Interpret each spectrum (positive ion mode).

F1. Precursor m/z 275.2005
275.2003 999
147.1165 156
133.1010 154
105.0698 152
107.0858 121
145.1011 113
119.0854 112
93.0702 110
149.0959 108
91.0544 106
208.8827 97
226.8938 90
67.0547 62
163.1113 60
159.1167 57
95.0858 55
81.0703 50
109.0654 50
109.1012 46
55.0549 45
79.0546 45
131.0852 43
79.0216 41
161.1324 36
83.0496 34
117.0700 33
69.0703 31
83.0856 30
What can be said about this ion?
Small ions: 161.1324 C12H17+, 159.1167 C12H15+, 149.0959 C10H13O+, 145.1011 C11H13+, 133.1010 C10H13+, 131.0852 C10H11+, 119.0854 C9H11+, 117.0700 C9H9+, 109.1012 C8H13+, 107.0858 C8H11+, 105.0698 C8H9+, 95.0858 C7H11+, 93.0702 C7H9+, 91.0544 C7H7+, 83.0856 C6H11+, 83.0496 C5H7O+, 81.0703 C6H9+, 79.0546 C6H7+, 69.0703 C5H9+, 67.0547 C5H7+. Commonly read as 91.0544 (benzyl or tropylium), though other structures fit. Elutes at 3.8 min.

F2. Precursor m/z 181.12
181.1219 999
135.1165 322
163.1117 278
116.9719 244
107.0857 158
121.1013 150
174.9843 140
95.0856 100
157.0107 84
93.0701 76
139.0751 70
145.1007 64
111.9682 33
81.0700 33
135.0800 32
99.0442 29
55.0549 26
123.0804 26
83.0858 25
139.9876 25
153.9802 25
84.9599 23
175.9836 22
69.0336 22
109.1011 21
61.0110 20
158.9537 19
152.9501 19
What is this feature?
Small ions: 123.0804 C8H11O+, 109.1011 C8H13+, 107.0857 C8H11+, 83.0858 C6H11+. Elutes at 3.8 min.

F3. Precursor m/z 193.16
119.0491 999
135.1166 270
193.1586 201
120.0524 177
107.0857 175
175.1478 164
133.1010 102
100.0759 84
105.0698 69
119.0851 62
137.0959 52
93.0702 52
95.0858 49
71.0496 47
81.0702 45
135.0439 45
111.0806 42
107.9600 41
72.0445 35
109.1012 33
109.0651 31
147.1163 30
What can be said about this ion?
Small ions: 137.0959 C9H13O+, 135.1166 C10H15+, 133.1010 C10H13+, 107.0857 C8H11+, 105.0698 C8H9+, 93.0702 C7H9+. Elutes at 3.8 min.

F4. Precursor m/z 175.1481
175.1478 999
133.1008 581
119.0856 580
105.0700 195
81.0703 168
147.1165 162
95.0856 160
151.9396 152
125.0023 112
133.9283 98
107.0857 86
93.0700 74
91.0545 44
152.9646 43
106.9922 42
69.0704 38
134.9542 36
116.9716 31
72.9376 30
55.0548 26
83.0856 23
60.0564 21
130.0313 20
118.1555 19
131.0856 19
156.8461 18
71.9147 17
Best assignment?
Small ions: 147.1165 C11H15+, 133.1008 C10H13+, 119.0856 C9H11+, 107.0857 C8H11+, 105.0700 C8H9+, 95.0856 C7H11+, 93.0700 C7H9+, 91.0545 C7H7+, 81.0703 C6H9+, 69.0704 C5H9+. Elutes at 3.8 min.

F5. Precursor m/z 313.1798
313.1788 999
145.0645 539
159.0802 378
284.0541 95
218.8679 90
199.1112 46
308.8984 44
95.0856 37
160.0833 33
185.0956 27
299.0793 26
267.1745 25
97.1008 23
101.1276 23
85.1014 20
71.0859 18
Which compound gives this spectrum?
Small ions: 159.0802 C11H11O+, 145.0645 C10H9O+, 95.0856 C7H11+. Elutes at 3.8 min.

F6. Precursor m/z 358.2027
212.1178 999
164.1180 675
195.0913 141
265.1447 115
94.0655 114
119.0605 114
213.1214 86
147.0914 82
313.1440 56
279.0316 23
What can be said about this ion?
Small ions: 164.1180 C9H14N3+, 147.0914 C9H11N2+, 119.0605 C7H7N2+, 94.0655 C6H8N+. Elutes at 3.8 min.

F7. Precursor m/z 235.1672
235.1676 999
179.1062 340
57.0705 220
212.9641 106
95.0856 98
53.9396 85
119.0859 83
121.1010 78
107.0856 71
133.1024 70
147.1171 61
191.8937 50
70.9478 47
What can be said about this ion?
Small ions: 121.1010 C9H13+, 95.0856 C7H11+. Elutes at 3.8 min.

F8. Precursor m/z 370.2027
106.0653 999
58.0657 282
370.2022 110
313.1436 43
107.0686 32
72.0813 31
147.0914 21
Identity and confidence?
Small ions: 106.0653 C7H8N+. Elutes at 3.9 min.

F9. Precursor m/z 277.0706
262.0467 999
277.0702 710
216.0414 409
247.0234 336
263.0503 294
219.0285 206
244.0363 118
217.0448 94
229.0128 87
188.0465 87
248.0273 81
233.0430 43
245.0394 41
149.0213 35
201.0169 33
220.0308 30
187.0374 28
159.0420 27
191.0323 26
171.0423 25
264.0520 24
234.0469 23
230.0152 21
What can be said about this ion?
No annotation. Elutes at 3.9 min.

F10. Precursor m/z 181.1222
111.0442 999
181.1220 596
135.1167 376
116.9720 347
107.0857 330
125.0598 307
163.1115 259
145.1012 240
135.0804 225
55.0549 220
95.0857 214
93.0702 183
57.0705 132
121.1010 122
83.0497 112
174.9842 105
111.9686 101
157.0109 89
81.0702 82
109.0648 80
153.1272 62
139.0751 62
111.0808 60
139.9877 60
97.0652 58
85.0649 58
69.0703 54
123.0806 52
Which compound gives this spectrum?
Small ions: 163.1115 C11H15O+, 153.1272 C10H17O+, 135.1167 C10H15+, 135.0804 C9H11O+, 125.0598 C7H9O2+, 123.0806 C8H11O+, 121.1010 C9H13+, 111.0808 C7H11O+, 111.0442 C6H7O2+, 109.0648 C7H9O+, 107.0857 C8H11+, 97.0652 C6H9O+, 95.0857 C7H11+, 93.0702 C7H9+, 85.0649 C5H9O+, 83.0497 C5H7O+, 81.0702 C6H9+, 69.0703 C5H9+. Elutes at 3.9 min.

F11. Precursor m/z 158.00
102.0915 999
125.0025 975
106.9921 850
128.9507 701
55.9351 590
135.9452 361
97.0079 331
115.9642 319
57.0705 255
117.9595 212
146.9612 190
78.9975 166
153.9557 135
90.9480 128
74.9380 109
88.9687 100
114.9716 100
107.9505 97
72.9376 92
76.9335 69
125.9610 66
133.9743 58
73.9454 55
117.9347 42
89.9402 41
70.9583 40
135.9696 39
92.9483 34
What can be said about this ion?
Reads as inorganic or metal-containing ion. Elutes at 3.9 min.

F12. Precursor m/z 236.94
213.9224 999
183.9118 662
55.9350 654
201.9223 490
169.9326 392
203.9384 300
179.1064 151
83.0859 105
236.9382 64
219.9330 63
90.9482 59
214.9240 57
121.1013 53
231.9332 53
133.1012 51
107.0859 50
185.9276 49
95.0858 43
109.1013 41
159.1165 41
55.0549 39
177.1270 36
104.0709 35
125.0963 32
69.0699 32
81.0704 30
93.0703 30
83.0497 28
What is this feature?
Reads as inorganic or metal-containing ion. Elutes at 3.9 min.

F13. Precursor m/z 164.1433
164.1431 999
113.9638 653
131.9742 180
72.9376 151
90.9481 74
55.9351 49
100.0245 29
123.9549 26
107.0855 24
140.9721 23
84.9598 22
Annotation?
Reads as inorganic or metal-containing ion. Elutes at 3.9 min.

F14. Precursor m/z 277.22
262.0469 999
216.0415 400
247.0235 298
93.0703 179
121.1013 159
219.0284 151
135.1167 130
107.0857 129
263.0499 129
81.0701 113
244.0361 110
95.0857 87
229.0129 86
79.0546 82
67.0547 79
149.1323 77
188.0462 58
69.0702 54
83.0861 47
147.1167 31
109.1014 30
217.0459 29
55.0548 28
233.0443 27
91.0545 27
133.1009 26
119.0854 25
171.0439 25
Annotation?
Small ions: 69.0702 C5H9+, 67.0547 C5H7+. Elutes at 3.9 min.

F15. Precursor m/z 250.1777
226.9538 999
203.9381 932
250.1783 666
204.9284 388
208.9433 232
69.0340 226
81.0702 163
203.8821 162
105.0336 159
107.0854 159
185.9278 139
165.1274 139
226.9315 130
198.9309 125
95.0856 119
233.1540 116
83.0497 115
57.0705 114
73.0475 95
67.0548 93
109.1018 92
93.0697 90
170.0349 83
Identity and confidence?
Small ions: 95.0856 C7H11+, 83.0497 C5H7O+, 81.0702 C6H9+, 69.0340 C4H5O+. Elutes at 4.0 min.

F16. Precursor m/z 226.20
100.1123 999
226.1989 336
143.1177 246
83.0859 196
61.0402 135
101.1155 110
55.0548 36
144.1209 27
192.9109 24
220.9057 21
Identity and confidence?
Likely Dicyclohexylurea, O=C(NC1CCCCC1)NC1CCCCC1 (C13H24N2O, [M+H]+). Likely class: Organic carbonic acids and derivatives. The selected precursor is its M+1 isotope peak. Elutes at 4.0 min.

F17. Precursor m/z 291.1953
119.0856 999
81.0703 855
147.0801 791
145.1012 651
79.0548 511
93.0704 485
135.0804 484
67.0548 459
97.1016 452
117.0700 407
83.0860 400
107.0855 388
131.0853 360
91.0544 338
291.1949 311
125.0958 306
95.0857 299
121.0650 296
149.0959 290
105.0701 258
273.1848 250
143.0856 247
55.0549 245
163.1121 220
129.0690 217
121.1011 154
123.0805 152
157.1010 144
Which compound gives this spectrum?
Small ions: 163.1121 C11H15O+, 157.1010 C12H13+, 149.0959 C10H13O+, 145.1012 C11H13+, 143.0856 C11H11+, 135.0804 C9H11O+, 131.0853 C10H11+, 125.0958 C8H13O+, 123.0805 C8H11O+, 121.1011 C9H13+, 121.0650 C8H9O+, 119.0856 C9H11+, 117.0700 C9H9+, 107.0855 C8H11+, 105.0701 C8H9+, 97.1016 C7H13+, 95.0857 C7H11+, 93.0704 C7H9+, 91.0544 C7H7+, 83.0860 C6H11+, 81.0703 C6H9+, 79.0548 C6H7+. Commonly read as 91.0544 (benzyl or tropylium), though other structures fit. Elutes at 4.0 min.

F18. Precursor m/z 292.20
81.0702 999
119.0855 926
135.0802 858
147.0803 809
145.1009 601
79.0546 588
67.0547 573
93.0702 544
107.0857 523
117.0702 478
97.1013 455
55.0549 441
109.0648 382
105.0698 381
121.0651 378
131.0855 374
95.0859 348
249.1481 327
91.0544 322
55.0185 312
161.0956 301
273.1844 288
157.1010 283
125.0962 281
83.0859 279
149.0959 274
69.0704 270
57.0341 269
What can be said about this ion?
Small ions: 157.1010 C12H13+, 149.0959 C10H13O+, 147.0803 C10H11O+, 145.1009 C11H13+, 135.0802 C9H11O+, 131.0855 C10H11+, 125.0962 C8H13O+, 119.0855 C9H11+, 109.0648 C7H9O+, 107.0857 C8H11+, 105.0698 C8H9+, 97.1013 C7H13+, 95.0859 C7H11+, 93.0702 C7H9+, 91.0544 C7H7+, 83.0859 C6H11+, 81.0702 C6H9+, 79.0546 C6H7+, 69.0704 C5H9+, 67.0547 C5H7+. Commonly read as 91.0544 (benzyl or tropylium), though other structures fit. Elutes at 4.0 min.

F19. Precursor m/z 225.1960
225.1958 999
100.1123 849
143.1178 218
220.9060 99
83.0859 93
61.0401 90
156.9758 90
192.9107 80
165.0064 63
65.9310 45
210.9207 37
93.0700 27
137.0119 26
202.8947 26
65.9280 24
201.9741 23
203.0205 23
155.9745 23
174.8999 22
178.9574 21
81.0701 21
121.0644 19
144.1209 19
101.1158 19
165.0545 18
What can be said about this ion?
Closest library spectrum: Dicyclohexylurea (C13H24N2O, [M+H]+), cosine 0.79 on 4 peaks; too weak to name it. Small ions: 143.1178 C7H15N2O+, 100.1123 C6H14N+, 83.0859 C6H11+. Elutes at 4.1 min.

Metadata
Species: Euphorbiaceae
Mass spectrometer: Q-Exactive Plus
Preparation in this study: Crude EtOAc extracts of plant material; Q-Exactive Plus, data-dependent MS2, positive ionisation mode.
Extract: ethyl acetate
Method: Q-Exactive Plus, ddMS2, positive mode
Material: plant crude extract
Setting: New Caledonia
Data set: New Caledonian Euphorbiaceae part1
Accession: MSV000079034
